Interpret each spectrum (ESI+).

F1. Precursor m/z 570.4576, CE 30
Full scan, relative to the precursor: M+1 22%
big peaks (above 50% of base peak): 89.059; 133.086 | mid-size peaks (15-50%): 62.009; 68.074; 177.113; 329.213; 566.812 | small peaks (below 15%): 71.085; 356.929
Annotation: C29H64NO9+; most likely C29H60O9 as [M+NH4]+. No structure assigned. Class: Organooxygen compounds. This scan alone may not settle the call. Retention time: 16.2 min.
Peaks:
  71.085 C5H11+
  89.059 C4H9O2+
  133.086 C6H13O3+
Ranked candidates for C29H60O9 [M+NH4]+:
  CCCCCCCCCCCCCOCCOCCOCCOCCOCCOCCOCCOCCO: 0.19
  CCCCCCCCCCCC(C)OCCOCCOCCOCCOCCOCCOCCOCCO: 0.08
  CCCCCCCCCCOCCOCCOCCOCCOCCOCCOCCOCCOC(C)C: 0.04
  CC(C)CCCCCCCCCCOCCOCCOCCOCCOCCOCCOCCOCCO: 0.03
  not listed: 0.66

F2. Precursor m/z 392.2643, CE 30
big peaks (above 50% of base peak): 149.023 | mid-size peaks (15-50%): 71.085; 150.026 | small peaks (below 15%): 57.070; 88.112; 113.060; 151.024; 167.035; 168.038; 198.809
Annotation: Ion formula probably C19H38NO7+. Another ion of the same compound would help confirm this. The spectrum may be mixed. Retention time: 16.2 min.
Peaks:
  57.070 C4H9+
  71.085 C5H11+
  88.112 C5H14N+
  113.060 C6H9O2+
  149.023 C8H5O3+
  151.024 C4H7O6+

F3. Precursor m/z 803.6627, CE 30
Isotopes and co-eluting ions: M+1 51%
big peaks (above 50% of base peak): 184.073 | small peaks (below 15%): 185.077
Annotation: Ion formula probably C45H92N2O7P+. Retention time: 16.2 min.
Peaks:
  184.073 C5H15NO4P+

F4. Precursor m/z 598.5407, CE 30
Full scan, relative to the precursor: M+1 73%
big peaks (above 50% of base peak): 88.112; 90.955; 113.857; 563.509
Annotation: Ion formula probably C36H72NO5+. This scan alone may not settle the call. Retention time: 16.2 min.

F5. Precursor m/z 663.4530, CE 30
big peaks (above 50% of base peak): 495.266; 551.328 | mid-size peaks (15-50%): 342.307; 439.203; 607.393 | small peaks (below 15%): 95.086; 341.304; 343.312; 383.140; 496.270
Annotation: [M+H]+ of C42H63O4P, probably Tris(2,4-di-tert-butylphenyl)phosphate, CC(C)(C)c1ccc(OP(=O)(Oc2ccc(C(C)(C)C)cc2C(C)(C)C)Oc2ccc(C(C)(C)C)cc2C(C)(C)C)c(C(C)(C)C)c1. The spectrum may be mixed. Retention time: 16.3 min.
Peaks:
  95.086 C7H11+
  383.140 C22H24O4P+
  439.203 C26H32O4P+
  495.266 C30H40O4P+
  551.328 C34H48O4P+
Ranked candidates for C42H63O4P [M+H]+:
  Tris(2,4-di-tert-butylphenyl)phosphate, CC(C)(C)c1ccc(OP(=O)(Oc2ccc(C(C)(C)C)cc2C(C)(C)C)Oc2ccc(C(C)(C)C)cc2C(C)(C)C)c(C(C)(C)C)c1: 0.75
  tris(3,5-ditert-butylphenyl) phosphate, CC(C)(C)c1cc(OP(=O)(Oc2cc(C(C)(C)C)cc(C(C)(C)C)c2)Oc2cc(C(C)(C)C)cc(C(C)(C)C)c2)cc(C(C)(C)C)c1: 0.04
  not listed: 0.21

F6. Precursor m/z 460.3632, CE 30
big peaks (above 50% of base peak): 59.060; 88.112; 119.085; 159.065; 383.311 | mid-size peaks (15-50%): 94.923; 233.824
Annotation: Ion formula C25H50NO6+; adduct and structure open. This scan alone may not settle the call. The spectrum may be mixed. Retention time: 16.3 min.
Peaks:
  119.085 C9H11+
  159.065 C7H11O4+

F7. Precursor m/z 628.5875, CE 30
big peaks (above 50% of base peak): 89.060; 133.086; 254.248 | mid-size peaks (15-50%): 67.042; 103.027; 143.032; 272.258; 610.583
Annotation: Likely the lipid Cer 38:0;O4 (C38H77NO5, [M+H]+). The spectrum may be mixed. Retention time: 16.3 min.
Peaks:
  272.258 C16H34NO2+

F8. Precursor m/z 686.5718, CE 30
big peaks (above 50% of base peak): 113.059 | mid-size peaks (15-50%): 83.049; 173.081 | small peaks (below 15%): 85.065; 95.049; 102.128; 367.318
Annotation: Ion formula probably C43H76NO5+. The spectrum may be mixed. Retention time: 16.3 min.
Peaks:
  83.049 C5H7O+
  85.065 C5H9O+
  95.049 C6H7O+
  113.059 C6H9O2+
  173.081 C8H13O4+

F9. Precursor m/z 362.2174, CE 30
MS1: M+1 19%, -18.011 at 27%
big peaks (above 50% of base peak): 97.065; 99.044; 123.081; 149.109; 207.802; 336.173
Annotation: Ion formula C17H32NO7+; adduct and structure open. This scan alone may not settle the call. Retention time: 16.3 min.
Peaks:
  97.065 C6H9O+
  99.044 C5H7O2+
  123.081 C8H11O+
Ranked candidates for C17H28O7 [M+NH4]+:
  [6-oxo-6-(2-prop-2-enoyloxyethoxy)hexyl] 6-hydroxyhexanoate, C=CC(=O)OCCOC(=O)CCCCCOC(=O)CCCCCO: 0.28
  not listed: 0.72

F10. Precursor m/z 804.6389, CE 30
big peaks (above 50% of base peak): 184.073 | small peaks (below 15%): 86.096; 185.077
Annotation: Likely the lipid PC 37:1 (C45H88NO8P, [M+H]+). The selected precursor is its M+2 isotope peak. The spectrum may be mixed. Retention time: 16.3 min.

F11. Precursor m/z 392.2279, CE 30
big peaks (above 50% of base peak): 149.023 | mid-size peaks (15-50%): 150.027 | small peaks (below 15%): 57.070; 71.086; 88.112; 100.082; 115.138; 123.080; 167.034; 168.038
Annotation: Ion formula probably C18H34NO8+. The call may need more than this one scan. The spectrum may be mixed. Retention time: 16.3 min.
Peaks:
  57.070 C4H9+
  71.086 C5H11+
  123.080 C8H11O+
  149.023 C8H5O3+
  167.034 C8H7O4+

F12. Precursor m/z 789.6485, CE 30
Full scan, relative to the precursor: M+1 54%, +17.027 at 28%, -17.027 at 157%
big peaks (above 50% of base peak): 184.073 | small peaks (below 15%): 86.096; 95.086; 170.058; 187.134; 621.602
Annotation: Ion formula probably C44H90N2O7P+. Retention time: 16.3 min.
Peaks:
  95.086 C7H11+
  170.058 C4H13NO4P+
  184.073 C5H15NO4P+

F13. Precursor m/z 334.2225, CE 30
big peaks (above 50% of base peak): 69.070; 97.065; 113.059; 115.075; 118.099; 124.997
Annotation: Ion formula probably C16H32NO6+. This scan alone may not settle the call. The spectrum may be mixed. Retention time: 16.3 min.
Peaks:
  69.070 C5H9+
  97.065 C6H9O+
  113.059 C6H9O2+
  115.075 C6H11O2+

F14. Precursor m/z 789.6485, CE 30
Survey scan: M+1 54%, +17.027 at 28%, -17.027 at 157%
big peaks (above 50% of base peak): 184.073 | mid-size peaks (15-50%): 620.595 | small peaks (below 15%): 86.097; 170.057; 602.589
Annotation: Ion formula probably C44H90N2O7P+. Retention time: 16.3 min.
Peaks:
  170.057 C4H13NO4P+
  184.073 C5H15NO4P+

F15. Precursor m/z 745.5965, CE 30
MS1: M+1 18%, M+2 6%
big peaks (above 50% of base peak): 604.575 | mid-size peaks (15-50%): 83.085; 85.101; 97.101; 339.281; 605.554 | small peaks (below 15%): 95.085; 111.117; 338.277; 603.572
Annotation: Mass differences fit C2H8NO4P to 604.575. By mass alone: 111.117 C8H15+, 97.101 C7H13+, 95.085 C7H11+, 85.101 C6H13+, 83.085 C6H11+. No confident formula. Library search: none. Retention time: 16.3 min.

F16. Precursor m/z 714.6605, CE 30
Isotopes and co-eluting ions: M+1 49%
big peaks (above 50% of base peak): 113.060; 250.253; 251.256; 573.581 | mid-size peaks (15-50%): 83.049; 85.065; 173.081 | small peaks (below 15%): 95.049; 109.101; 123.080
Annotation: By mass alone: 123.080 C8H11O+, 113.060 C6H9O2+, 109.101 C8H13+, 95.049 C6H7O+, 85.065 C5H9O+, 83.049 C5H7O+. No confident formula. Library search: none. Retention time: 16.3 min.

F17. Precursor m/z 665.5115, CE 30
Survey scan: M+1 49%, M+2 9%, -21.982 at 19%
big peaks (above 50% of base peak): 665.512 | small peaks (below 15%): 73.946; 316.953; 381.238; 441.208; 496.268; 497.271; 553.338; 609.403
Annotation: Ion formula C41H70NaO5+; adduct and structure open. Another ion of the same compound would help confirm this. Retention time: 16.3 min.

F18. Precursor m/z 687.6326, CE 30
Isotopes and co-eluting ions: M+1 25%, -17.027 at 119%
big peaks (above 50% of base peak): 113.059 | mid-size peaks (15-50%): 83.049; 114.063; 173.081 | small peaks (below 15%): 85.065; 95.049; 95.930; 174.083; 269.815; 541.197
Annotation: Ion formula probably C41H84NO6+. The selected precursor is its M+1 isotope peak. Retention time: 16.3 min.

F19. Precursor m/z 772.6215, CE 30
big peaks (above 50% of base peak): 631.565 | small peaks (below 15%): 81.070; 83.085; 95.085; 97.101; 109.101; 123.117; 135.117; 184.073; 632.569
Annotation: Likely the lipid PC O-36:2 (C44H86NO7P, [M+H]+). This scan alone may not settle the call. The spectrum may be mixed. Retention time: 16.3 min.
Peaks:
  81.070 C6H9+
  95.085 C7H11+
  97.101 C7H13+
  109.101 C8H13+
  123.117 C9H15+
  184.073 C5H15NO4P+
  631.565 C41H75O4+

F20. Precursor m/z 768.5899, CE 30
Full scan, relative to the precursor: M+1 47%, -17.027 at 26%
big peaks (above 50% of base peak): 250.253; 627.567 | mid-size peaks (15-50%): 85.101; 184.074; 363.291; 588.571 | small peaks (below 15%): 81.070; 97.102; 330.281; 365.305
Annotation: Ion formula probably C44H83NO7P+. Retention time: 16.3 min.
Peaks:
  81.070 C6H9+
  85.101 C6H13+
  97.102 C7H13+
  250.253 C17H32N+
  363.291 C26H37N+•
  365.305 C23H41O3+
  588.571 C39H74NO2+

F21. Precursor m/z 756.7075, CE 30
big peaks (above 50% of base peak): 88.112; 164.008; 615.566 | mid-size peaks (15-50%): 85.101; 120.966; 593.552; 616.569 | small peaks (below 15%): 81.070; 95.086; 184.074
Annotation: By mass alone: 95.086 C7H11+, 88.112 C5H14N+, 85.101 C6H13+, 81.070 C6H9+. No confident formula. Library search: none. The spectrum may be mixed. Retention time: 16.3 min.

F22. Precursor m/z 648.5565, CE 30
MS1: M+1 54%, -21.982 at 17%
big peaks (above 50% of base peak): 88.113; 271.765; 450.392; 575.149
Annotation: Ion formula probably C40H74NO5+. This scan alone may not settle the call. Much of the strong signal is not assigned to this ion. Retention time: 16.3 min.

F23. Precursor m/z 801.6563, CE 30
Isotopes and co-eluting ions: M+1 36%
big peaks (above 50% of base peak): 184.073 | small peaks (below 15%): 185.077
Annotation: Likely the lipid PC O-38:2 (C46H90NO7P, [M+H]+). The selected precursor is its M+1 isotope peak. Retention time: 16.3 min.

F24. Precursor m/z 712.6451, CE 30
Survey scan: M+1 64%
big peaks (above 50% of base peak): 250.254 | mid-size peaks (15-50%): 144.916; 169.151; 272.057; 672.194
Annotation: Ion formula probably C43H86NO6+. Retention time: 16.3 min.

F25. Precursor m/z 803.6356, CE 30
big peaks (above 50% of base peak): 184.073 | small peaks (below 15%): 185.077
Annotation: Likely the lipid PC 37:1 (C45H88NO8P, [M+H]+). The selected precursor is its M+1 isotope peak. The spectrum may be mixed. Retention time: 16.3 min.

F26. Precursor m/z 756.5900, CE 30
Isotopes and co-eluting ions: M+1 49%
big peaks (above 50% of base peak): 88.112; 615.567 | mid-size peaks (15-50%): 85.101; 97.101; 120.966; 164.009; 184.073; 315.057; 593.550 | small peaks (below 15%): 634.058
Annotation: Ion formula probably C43H83NO7P+. This scan alone may not settle the call. Retention time: 16.3 min.

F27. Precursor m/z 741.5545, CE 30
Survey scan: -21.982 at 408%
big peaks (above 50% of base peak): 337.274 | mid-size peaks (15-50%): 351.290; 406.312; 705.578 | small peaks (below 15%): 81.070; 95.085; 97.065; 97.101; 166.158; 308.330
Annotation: Mass differences fit HCl to 705.578. By mass alone: 97.101 C7H13+, 97.065 C6H9O+, 95.085 C7H11+, 81.070 C6H9+. No confident formula. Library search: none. Retention time: 16.3 min.

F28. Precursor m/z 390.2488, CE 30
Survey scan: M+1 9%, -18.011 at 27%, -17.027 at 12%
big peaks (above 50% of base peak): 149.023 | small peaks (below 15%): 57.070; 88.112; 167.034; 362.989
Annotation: By mass alone: 88.112 C5H14N+, 57.070 C4H9+. No confident formula. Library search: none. Retention time: 16.3 min.

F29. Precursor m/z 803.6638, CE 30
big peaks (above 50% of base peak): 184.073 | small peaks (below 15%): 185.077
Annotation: Ion formula probably C45H92N2O7P+. The spectrum may be mixed. Retention time: 16.3 min.
Peaks:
  184.073 C5H15NO4P+

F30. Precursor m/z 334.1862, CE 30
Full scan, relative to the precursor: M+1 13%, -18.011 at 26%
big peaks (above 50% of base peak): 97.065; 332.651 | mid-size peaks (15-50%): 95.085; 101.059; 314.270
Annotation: Ion formula probably C15H28NO7+. This scan alone may not settle the call. Retention time: 16.3 min.
Peaks:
  95.085 C7H11+
  97.065 C6H9O+
  101.059 C5H9O2+

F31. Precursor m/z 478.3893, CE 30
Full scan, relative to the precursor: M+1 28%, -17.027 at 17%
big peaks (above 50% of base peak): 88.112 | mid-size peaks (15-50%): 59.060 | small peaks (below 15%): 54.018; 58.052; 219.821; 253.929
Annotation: Ion formula probably C29H52NO4+. This scan alone may not settle the call. Retention time: 16.3 min.
Peaks:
  88.112 C5H14N+

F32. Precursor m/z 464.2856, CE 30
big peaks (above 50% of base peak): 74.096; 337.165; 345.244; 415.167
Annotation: Ion formula probably C22H42NO9+. Another ion of the same compound would help confirm this. Much of the strong signal is not assigned to this ion. The spectrum may be mixed. Retention time: 16.4 min.

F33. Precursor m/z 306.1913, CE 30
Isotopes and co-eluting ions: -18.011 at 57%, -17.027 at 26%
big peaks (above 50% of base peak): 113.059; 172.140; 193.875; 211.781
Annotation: Ion formula probably C14H28NO6+. This scan alone may not settle the call. Much of the strong signal is not assigned to this ion. Retention time: 16.4 min.

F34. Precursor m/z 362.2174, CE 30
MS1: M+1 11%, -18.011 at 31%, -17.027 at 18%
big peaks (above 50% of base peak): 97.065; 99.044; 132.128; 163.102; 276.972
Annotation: Ion formula C17H32NO7+; adduct and structure open. This scan alone may not settle the call. Retention time: 16.4 min.
Peaks:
  97.065 C6H9O+
  99.044 C5H7O2+
Ranked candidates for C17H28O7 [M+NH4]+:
  [6-oxo-6-(2-prop-2-enoyloxyethoxy)hexyl] 6-hydroxyhexanoate, C=CC(=O)OCCOC(=O)CCCCCOC(=O)CCCCCO: 0.28
  not listed: 0.72

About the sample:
Species: Caenorhabditis elegans
Mass spectrometer: Thermo Orbitrap ID-X Tribrid
Method: positive mode lipidomics, C18
Time: day 1 adult
Medium: NGM plates with OP50, 51 mM NaCl
Material: whole worms (day 1 adults)
Genotype: wild type
Run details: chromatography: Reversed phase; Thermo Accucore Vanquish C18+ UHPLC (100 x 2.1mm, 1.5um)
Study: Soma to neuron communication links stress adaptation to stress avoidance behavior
